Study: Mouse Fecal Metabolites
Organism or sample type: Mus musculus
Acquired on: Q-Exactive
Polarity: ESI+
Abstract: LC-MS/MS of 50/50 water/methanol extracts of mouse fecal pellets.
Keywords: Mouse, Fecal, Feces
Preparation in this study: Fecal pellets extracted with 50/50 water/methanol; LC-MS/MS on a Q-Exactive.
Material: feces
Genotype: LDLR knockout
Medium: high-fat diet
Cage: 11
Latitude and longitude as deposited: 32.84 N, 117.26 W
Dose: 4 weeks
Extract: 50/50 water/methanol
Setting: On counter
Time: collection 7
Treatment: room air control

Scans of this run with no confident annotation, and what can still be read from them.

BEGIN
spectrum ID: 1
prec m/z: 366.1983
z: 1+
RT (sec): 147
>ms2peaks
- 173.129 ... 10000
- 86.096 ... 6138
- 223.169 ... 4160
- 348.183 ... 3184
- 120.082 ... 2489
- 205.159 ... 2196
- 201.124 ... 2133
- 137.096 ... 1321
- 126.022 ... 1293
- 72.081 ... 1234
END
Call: By mass alone: 86.096 C5H12N+, 72.081 C4H10N+. Commonly read as 86.096 (leucine or isoleucine immonium), though other structures fit.

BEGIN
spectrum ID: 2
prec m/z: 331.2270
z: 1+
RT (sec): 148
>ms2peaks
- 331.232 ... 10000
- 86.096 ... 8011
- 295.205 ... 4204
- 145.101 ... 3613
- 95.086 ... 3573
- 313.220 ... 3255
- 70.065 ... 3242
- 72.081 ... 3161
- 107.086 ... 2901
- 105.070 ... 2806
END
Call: Neutral losses: 2 H2O to 295.205. By mass alone: 145.101 C11H13+, 107.086 C8H11+, 105.070 C8H9+, 95.086 C7H11+, 86.096 C5H12N+, 72.081 C4H10N+, 70.065 C4H8N+. Commonly read as 86.096 (leucine or isoleucine immonium), 70.065 (proline immonium), though other structures fit.

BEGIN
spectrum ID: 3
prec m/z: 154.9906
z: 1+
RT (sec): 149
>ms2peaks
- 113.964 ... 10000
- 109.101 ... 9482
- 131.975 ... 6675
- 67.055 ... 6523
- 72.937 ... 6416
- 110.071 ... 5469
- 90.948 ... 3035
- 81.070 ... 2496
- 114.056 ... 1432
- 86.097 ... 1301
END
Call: Likely iron adduct ion: FeC4H7N2O+.

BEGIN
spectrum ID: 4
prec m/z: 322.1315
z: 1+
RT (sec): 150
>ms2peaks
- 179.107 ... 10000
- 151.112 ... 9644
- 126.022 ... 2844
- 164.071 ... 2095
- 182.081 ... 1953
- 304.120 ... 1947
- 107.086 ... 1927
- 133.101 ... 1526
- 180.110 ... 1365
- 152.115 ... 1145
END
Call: Ion formula probably C13H24NO6S+.
Assigned peaks: 304.120 C13H22NO5S+ (loss of H2O); 182.081 C9H12NO3+; 179.107 C11H15O2+; 164.071 C9H10NO2+; 151.112 C10H15O+; 133.101 C10H13+; 126.022 C2H8NO3S+; 107.086 C8H11+

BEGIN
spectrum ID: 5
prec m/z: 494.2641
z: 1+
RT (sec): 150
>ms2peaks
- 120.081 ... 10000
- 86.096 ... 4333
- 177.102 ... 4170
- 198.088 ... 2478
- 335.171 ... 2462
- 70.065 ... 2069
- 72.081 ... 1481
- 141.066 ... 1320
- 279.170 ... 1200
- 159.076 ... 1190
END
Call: Ion formula probably C23H36N5O7+.
Assigned peaks: 335.171 C16H23N4O4+; 279.170 C15H23N2O3+; 198.088 C8H12N3O3+; 177.102 C10H13N2O+; 159.076 C6H11N2O3+; 141.066 C6H9N2O2+; 120.081 C8H10N+; 86.096 C5H12N+; 72.081 C4H10N+; 70.065 C4H8N+

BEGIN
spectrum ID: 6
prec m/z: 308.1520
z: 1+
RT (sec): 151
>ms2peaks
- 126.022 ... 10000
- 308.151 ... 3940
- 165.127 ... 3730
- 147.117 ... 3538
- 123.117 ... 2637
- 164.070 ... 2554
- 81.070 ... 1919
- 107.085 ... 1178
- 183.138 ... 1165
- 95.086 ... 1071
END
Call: Likely formula C13H25NO5S ([M+H]+, ion C13H26NO5S+).
Assigned peaks: 308.151 C13H26NO5S+ (precursor); 183.138 C11H19O2+; 165.127 C11H17O+; 164.070 C9H10NO2+; 147.117 C11H15+; 126.022 C2H8NO3S+; 123.117 C9H15+; 107.085 C8H11+; 95.086 C7H11+; 81.070 C6H9+

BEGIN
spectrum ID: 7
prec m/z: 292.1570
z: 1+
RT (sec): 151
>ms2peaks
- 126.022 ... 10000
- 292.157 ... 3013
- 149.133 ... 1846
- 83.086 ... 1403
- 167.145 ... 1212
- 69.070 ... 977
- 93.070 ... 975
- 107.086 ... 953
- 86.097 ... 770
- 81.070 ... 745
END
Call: A weak lead: FA 11:1 amide of taurine, C13H25NO4S, [M+H]+.
Assigned peaks: 292.157 C13H26NO4S+ (precursor); 149.133 C11H17+; 126.022 C2H8NO3S+; 107.086 C8H11+; 93.070 C7H9+; 86.097 C5H12N+; 83.086 C6H11+; 81.070 C6H9+; 69.070 C5H9+

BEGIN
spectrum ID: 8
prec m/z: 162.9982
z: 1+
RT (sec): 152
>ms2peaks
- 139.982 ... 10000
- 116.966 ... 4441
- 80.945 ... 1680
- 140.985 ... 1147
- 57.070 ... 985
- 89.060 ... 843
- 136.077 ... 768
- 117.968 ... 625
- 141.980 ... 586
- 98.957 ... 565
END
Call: Reads as inorganic or metal-containing ion.

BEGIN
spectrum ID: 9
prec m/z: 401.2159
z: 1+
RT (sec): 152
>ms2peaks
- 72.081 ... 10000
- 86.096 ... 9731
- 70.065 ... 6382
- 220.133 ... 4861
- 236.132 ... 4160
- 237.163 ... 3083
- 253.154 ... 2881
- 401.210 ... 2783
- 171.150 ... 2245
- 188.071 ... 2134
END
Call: Tentatively CC(C)C(NC(=O)C1CCCN1C(=O)C(N)Cc1c[nH]c2ccccc12)C(=O)O or a related isomer (C21H28N4O4, [M+H]+). A better scan would help confirm this.
Ranked candidates for C21H28N4O4 [M+H]+: CC(C)C(NC(=O)C1CCCN1C(=O)C(N)Cc1c[nH]c2ccccc12)C(=O)O: 0.35; CC(C)C(NC(=O)C(N)Cc1c[nH]c2ccccc12)C(=O)N1CCCC1C(=O)O: 0.03; other: 0.62
Assigned peaks: 253.154 C13H21N2O3+; 237.163 C18H21+; 236.132 C16H16N2+•; 220.133 C13H18NO2+; 188.071 C11H10NO2+; 171.150 C9H19N2O+; 86.096 C5H12N+; 72.081 C4H10N+; 70.065 C4H8N+

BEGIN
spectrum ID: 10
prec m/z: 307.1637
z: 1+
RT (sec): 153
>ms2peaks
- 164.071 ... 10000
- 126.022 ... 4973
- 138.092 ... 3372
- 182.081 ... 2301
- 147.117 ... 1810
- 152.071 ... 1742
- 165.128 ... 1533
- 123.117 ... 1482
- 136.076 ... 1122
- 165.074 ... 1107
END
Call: Ranked ion formulas (unconfirmed): C16H23N2O4+ (93% of fragment height). If right, neutral C16H22N2O4, [M+H]+. Assuming C16H23N2O4+: assigned ions: 182.081 C9H12NO3+, 165.128 C11H17O+, 164.071 C9H10NO2+, 152.071 C8H10NO2+, 147.117 C11H15+, 138.092 C8H12NO+, 136.076 C8H10NO+, 123.117 C9H15+.

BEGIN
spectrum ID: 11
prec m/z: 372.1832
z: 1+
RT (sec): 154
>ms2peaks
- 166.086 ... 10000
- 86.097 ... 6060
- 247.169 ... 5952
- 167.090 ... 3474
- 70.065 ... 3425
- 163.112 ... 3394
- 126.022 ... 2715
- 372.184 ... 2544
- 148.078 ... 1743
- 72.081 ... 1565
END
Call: Likely formula C18H29NO5S ([M+H]+, ion C18H30NO5S+).
Assigned peaks: 372.184 C18H30NO5S+ (precursor); 247.169 C16H23O2+; 166.086 C9H12NO2+; 163.112 C11H15O+; 126.022 C2H8NO3S+; 86.097 C5H12N+; 72.081 C4H10N+; 70.065 C4H8N+

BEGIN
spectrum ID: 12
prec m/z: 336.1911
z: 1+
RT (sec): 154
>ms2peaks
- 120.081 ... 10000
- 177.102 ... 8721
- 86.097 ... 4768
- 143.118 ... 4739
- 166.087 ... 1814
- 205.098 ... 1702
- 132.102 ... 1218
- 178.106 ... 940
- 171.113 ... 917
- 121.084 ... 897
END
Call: Tentatively Gly-Leu-Phe, CC(C)CC(NC(=O)CN)C(=O)NC(Cc1ccccc1)C(=O)O or a related isomer (C17H25N3O4, [M+H]+). Class: Carboxylic acids and derivatives.
Ranked candidates for C17H25N3O4 [M+H]+: Gly-Leu-Phe, CC(C)CC(NC(=O)CN)C(=O)NC(Cc1ccccc1)C(=O)O: 0.29; Gly-Phe-Leu, CC(C)CC(NC(=O)C(Cc1ccccc1)NC(=O)CN)C(=O)O: 0.05; Gly-Phe-Ile, CCC(C)C(NC(=O)C(Cc1ccccc1)NC(=O)CN)C(=O)O: 0.05; Gly-Ile-Phe, CCC(C)C(NC(=O)CN)C(=O)NC(Cc1ccccc1)C(=O)O: 0.05; other: 0.56
Assigned peaks: 205.098 C11H13N2O2+; 177.102 C10H13N2O+; 171.113 C8H15N2O2+; 166.087 C9H12NO2+; 143.118 C7H15N2O+; 132.102 C6H14NO2+; 120.081 C8H10N+; 86.097 C5H12N+

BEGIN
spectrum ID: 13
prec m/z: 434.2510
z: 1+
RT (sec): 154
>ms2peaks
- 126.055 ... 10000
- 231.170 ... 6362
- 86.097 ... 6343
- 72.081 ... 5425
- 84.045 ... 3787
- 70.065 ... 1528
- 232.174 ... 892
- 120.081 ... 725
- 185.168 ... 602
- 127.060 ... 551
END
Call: Likely formula C19H35N3O8 ([M+H]+, ion C19H36N3O8+).
Assigned peaks: 231.170 C11H23N2O3+; 126.055 C6H8NO2+; 120.081 C8H10N+; 86.097 C5H12N+; 84.045 C4H6NO+; 72.081 C4H10N+; 70.065 C4H8N+

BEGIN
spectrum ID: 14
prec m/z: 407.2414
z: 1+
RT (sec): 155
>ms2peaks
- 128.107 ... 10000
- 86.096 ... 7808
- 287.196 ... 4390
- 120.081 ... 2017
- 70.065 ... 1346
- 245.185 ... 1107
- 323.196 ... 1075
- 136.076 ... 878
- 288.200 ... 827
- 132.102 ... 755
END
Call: By mass alone: 136.076 C8H10NO+, 120.081 C8H10N+, 86.096 C5H12N+, 70.065 C4H8N+. Commonly read as 120.081 (phenylalanine immonium), 86.096 (leucine or isoleucine immonium), though other structures fit.

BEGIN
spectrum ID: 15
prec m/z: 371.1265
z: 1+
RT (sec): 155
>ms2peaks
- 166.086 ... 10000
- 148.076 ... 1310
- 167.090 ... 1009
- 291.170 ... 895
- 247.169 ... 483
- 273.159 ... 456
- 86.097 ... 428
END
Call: Ranked ion formulas (unconfirmed): C16H23N2O6S+ (83% of fragment height).

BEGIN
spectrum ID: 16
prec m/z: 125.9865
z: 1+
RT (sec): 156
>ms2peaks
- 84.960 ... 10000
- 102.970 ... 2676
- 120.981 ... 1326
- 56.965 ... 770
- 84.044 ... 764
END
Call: Likely calcium adduct ion: CaC3H4NO2+.

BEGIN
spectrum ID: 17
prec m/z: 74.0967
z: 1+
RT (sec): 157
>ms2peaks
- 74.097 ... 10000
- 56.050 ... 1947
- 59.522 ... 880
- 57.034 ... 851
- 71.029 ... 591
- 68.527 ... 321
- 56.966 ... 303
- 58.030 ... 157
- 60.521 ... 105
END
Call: Ion formula probably C4H12N+. A better scan would help confirm this.

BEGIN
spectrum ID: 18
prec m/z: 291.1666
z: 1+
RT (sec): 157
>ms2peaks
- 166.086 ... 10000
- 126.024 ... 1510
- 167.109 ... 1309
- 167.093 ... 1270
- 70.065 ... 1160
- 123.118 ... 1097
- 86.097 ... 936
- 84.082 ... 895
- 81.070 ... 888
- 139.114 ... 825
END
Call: By mass alone: 86.097 C5H12N+, 84.082 C5H10N+, 81.070 C6H9+, 70.065 C4H8N+.

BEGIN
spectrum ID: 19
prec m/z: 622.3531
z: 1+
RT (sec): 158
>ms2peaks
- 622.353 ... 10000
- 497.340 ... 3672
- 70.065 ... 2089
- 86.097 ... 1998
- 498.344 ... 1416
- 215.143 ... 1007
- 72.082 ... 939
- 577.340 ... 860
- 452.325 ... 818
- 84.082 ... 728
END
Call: By mass alone: 86.097 C5H12N+, 84.082 C5H10N+, 72.082 C4H10N+, 70.065 C4H8N+. Commonly read as 86.097 (leucine or isoleucine immonium), 84.082 (lysine or pipecolate immonium), 70.065 (proline immonium), though other structures fit.

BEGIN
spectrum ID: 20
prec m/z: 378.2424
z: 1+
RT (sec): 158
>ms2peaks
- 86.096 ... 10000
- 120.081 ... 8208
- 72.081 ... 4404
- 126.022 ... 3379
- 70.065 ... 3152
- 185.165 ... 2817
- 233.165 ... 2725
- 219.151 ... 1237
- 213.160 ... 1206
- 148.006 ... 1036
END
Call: Ranked ion formulas (unconfirmed): C17H36N3O4S+ (94% of fragment height). By mass alone: 120.081 C8H10N+, 86.096 C5H12N+, 72.081 C4H10N+, 70.065 C4H8N+. Commonly read as 120.081 (phenylalanine immonium), 86.096 (leucine or isoleucine immonium), 70.065 (proline immonium), though other structures fit.

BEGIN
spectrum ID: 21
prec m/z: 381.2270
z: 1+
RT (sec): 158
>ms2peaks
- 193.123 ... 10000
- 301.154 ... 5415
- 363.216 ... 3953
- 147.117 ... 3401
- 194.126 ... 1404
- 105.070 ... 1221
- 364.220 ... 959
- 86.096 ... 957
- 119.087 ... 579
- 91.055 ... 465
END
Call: Neutral losses: H2O to 363.216. By mass alone: 147.117 C11H15+, 105.070 C8H9+, 86.096 C5H12N+.

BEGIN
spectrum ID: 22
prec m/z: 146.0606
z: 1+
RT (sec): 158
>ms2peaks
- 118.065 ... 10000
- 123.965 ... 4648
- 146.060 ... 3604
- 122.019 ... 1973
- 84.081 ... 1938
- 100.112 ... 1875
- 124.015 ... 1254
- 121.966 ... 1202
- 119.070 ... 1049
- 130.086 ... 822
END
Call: The ion is C9H8NO+. Much of the strong signal is not assigned to this ion.

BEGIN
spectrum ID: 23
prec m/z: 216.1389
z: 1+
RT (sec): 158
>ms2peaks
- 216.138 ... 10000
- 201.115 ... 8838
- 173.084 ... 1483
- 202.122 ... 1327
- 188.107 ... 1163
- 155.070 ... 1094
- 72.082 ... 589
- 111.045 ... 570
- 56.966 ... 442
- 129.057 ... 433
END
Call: Likely formula C14H17NO ([M+H]+, ion C14H18NO+).
Ranked candidates for C14H17NO [M+H]+: 6-methoxy-4a-methyl-1,2,3,4-tetrahydrocarbazole, COc1ccc2c(c1)C1(C)CCCCC1=N2: 0.06; 7-methoxy-9-methyl-1,2,3,4-tetrahydrocarbazole, COc1ccc2c3c(n(C)c2c1)CCCC3: 0.05; 8-methoxy-5-methyl-2,3,4,9-tetrahydro-1H-carbazole, COc1ccc(C)c2c3c([nH]c12)CCCC3: 0.05; COc1cc2c3c(c1)c(C)c(C)n3CCC2: 0.04; 8-methoxy-9-methyl-1,2,3,4-tetrahydrocarbazole, COc1cccc2c3c(n(C)c12)CCCC3: 0.04; other: 0.76
Assigned peaks: 216.138 C14H18NO+ (precursor); 202.122 C13H16NO+ (loss of CH2); 201.115 C13H15NO+•; 188.107 C12H14NO+ (loss of C2H4); 173.084 C11H11NO+•; 72.082 C4H10N+

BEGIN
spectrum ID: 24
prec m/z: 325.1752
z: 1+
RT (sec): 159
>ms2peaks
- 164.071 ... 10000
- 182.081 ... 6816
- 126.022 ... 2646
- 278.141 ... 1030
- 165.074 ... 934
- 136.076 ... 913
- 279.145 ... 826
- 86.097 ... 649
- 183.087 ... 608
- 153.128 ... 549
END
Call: Ion formula probably C16H25N2O5+. The call may need more than this one scan.
Assigned peaks: 182.081 C9H12NO3+; 164.071 C9H10NO2+; 153.128 C10H17O+; 136.076 C8H10NO+; 86.097 C5H12N+

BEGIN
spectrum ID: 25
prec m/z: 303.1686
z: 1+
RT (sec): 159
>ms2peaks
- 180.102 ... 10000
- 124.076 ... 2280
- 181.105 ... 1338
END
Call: Ion formula probably C17H23N2O3+.
Assigned peaks: 180.102 C10H14NO2+; 124.076 C7H10NO+

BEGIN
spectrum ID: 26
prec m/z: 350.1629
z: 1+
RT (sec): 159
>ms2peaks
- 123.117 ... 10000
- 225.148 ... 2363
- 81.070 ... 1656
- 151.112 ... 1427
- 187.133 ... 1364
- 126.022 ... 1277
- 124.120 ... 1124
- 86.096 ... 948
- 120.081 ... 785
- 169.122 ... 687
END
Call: Ranked ion formulas (unconfirmed): C15H28NO6S+ (85% of fragment height). By mass alone: 123.117 C9H15+, 120.081 C8H10N+, 86.096 C5H12N+, 81.070 C6H9+.

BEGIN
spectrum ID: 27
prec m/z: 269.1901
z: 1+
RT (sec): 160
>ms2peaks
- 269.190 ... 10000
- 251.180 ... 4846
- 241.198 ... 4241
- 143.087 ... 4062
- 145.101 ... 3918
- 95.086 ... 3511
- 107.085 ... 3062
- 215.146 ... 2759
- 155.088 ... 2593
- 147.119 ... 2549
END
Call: Neutral losses: H2O to 251.180. By mass alone: 145.101 C11H13+, 107.085 C8H11+, 95.086 C7H11+.

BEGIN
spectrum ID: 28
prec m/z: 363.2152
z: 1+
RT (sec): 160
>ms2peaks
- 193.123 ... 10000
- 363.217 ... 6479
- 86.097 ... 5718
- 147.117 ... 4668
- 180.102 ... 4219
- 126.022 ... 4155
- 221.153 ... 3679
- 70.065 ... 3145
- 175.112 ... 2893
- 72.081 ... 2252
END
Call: By mass alone: 147.117 C11H15+, 86.097 C5H12N+, 72.081 C4H10N+, 70.065 C4H8N+. Commonly read as 86.097 (leucine or isoleucine immonium), 70.065 (proline immonium), though other structures fit.

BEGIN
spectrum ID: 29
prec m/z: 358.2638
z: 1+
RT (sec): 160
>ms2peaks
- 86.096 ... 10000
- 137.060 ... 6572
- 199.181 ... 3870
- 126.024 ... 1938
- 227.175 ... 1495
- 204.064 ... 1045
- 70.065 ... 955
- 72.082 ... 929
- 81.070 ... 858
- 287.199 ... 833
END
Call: By mass alone: 86.096 C5H12N+, 81.070 C6H9+, 72.082 C4H10N+, 70.065 C4H8N+. Commonly read as 86.096 (leucine or isoleucine immonium), though other structures fit.

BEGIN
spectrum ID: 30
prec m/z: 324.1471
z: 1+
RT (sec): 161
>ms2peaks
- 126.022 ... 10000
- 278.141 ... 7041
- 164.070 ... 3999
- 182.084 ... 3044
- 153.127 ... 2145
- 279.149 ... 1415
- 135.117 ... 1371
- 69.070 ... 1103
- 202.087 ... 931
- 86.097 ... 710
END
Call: Likely formula C13H25NO6S ([M+H]+, ion C13H26NO6S+).
Ranked candidates for C13H25NO6S [M+H]+: O=C(O)CCCCCCCCCC(=O)NCCS(=O)(=O)O (in silico): 0.14; other: 0.86
Assigned peaks: 278.141 C12H24NO4S+ (loss of CH2O2); 202.087 C12H12NO2+; 182.084 C6H16NO3S+; 164.070 C9H10NO2+; 153.127 C10H17O+; 135.117 C10H15+; 126.022 C2H8NO3S+; 86.097 C5H12N+; 69.070 C5H9+
